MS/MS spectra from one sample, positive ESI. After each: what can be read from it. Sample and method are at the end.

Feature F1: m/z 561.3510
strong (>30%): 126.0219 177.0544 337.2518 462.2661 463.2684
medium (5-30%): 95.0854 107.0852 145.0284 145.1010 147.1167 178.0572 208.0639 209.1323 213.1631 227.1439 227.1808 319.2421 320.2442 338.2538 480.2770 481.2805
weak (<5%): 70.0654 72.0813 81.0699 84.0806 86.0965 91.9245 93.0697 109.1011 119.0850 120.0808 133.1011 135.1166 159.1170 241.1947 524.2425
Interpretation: By mass alone: 147.1167 C11H15+, 145.1010 C11H13+, 107.0852 C8H11+, 95.0854 C7H11+. No formula scored well. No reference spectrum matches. Observed at 213 s.

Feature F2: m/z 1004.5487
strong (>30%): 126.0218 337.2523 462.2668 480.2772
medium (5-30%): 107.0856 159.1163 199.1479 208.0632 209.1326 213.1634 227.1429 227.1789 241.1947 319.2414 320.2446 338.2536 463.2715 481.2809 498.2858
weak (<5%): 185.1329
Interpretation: By mass alone: 159.1163 C12H15+, 107.0856 C8H11+. No formula scored well. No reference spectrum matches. Observed at 225 s.

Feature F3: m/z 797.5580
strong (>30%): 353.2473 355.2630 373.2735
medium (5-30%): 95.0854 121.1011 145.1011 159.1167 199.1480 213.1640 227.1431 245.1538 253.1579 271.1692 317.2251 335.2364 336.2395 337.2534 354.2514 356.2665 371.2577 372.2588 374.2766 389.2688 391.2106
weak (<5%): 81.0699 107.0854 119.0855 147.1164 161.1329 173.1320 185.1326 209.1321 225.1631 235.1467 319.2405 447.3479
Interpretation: By mass alone: 159.1167 C12H15+, 145.1011 C11H13+, 121.1011 C9H13+, 95.0854 C7H11+. No formula scored well. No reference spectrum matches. Observed at 238 s.

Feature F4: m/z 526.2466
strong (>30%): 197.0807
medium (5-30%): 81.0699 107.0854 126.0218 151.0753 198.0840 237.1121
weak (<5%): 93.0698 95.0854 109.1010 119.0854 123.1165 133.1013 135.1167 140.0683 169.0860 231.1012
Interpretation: By mass alone: 107.0854 C8H11+, 81.0699 C6H9+. No formula scored well. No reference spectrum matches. Observed at 273 s.

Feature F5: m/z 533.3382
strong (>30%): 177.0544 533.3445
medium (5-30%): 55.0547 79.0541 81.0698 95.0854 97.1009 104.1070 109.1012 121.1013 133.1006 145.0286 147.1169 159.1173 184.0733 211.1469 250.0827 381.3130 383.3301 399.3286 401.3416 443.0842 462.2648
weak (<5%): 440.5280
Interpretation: By mass alone: 159.1173 C12H15+, 147.1169 C11H15+, 133.1006 C10H13+, 121.1013 C9H13+, 109.1012 C8H13+, 104.1070 C5H14NO+, 97.1009 C7H13+, 95.0854 C7H11+, 81.0698 C6H9+, 79.0541 C6H7+, 55.0547 C4H7+. Tentative formulas, best first: C33H45N2O4+ 0.09. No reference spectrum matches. Observed at 274 s.

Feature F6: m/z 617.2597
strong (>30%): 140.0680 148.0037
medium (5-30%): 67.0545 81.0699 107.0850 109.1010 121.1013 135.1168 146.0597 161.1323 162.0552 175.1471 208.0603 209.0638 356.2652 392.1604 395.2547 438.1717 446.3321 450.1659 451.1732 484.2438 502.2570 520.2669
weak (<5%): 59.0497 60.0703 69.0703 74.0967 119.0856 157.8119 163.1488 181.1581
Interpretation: Tentative composition C33H37N4O8+. Estimated probability 0.53. Observed at 290 s.
Peaks:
  502.2570 C31H36NO5+
  450.1659 C24H24N3O6+
  392.1604 C22H22N3O4+
  208.0603 C10H10NO4+
  181.1581 C12H21O+
  175.1471 C13H19+
  163.1488 C12H19+
  162.0552 C9H8NO2+
  161.1323 C12H17+
  146.0597 C9H8NO+
  135.1168 C10H15+
  121.1013 C9H13+
  119.0856 C9H11+
  109.1010 C8H13+
  107.0850 C8H11+
  81.0699 C6H9+
  74.0967 C4H12N+
  67.0545 C5H7+
  59.0497 C3H7O+

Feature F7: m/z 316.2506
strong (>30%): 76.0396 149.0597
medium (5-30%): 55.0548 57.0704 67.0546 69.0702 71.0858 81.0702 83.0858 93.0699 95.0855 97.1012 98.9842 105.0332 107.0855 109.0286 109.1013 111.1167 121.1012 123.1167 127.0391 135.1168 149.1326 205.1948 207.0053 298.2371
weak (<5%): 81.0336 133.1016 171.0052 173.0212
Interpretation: By mass alone: 123.1167 C9H15+, 111.1167 C8H15+, 109.1013 C8H13+, 109.0286 C6H5O2+, 107.0855 C8H11+, 97.1012 C7H13+, 95.0855 C7H11+, 93.0699 C7H9+, 83.0858 C6H11+, 81.0702 C6H9+, 76.0396 C2H6NO2+, 71.0858 C5H11+, 69.0702 C5H9+, 67.0546 C5H7+, 57.0704 C4H9+, 55.0548 C4H7+. No formula scored well. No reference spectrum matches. Observed at 306 s.

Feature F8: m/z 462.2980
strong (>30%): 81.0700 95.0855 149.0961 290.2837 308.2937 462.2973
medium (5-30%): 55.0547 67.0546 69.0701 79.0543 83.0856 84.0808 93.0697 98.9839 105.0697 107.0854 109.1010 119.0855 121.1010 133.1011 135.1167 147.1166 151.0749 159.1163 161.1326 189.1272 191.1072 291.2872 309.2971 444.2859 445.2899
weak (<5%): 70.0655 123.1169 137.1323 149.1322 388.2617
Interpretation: Probably LPE O-18:3, C23H44NO6P, as [M+H]+. This scan alone may not settle the call. Estimated probability 0.76. Observed at 307 s.
Peaks:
  462.2973 C23H45NO6P+ (precursor)
  444.2859 C23H43NO5P+
  388.2617 C20H39NO4P+
  308.2937 C20H38NO+
  290.2837 C20H36N+
  191.1072 C12H15O2+
  189.1272 C13H17O+
  161.1326 C12H17+
  159.1163 C12H15+
  151.0749 C9H11O2+
  149.1322 C11H17+
  149.0961 C10H13O+
  147.1166 C11H15+
  137.1323 C10H17+
  135.1167 C10H15+
  133.1011 C10H13+
  123.1169 C9H15+
  121.1010 C9H13+
  119.0855 C9H11+
  109.1010 C8H13+
  107.0854 C8H11+
  105.0697 C8H9+
  98.9839 H4O4P+
  95.0855 C7H11+
  93.0697 C7H9+
  84.0808 C5H10N+
  83.0856 C6H11+
  81.0700 C6H9+
  79.0543 C6H7+
  70.0655 C4H8N+
  69.0701 C5H9+
  67.0546 C5H7+
  55.0547 C4H7+

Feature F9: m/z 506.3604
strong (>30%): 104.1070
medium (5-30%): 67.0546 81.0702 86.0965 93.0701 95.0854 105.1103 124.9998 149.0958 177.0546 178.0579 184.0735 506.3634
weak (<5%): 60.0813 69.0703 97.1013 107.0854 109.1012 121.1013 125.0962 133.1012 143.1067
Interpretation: Probably LPC O-18:2, C26H52NO6P, as [M+H]+. Estimated probability 0.74. Observed at 308 s.
Peaks:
  506.3634 C26H53NO6P+ (precursor)
  184.0735 C5H15NO4P+
  177.0546 C10H9O3+
  149.0958 C10H13O+
  143.1067 C8H15O2+
  124.9998 C2H6O4P+
  121.1013 C9H13+
  109.1012 C8H13+
  107.0854 C8H11+
  104.1070 C5H14NO+
  95.0854 C7H11+
  93.0701 C7H9+
  86.0965 C5H12N+
  81.0702 C6H9+
  69.0703 C5H9+
  67.0546 C5H7+
  60.0813 C3H10N+

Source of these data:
Organism or sample type: Mus musculus
Acquired on: Q Exactive
Run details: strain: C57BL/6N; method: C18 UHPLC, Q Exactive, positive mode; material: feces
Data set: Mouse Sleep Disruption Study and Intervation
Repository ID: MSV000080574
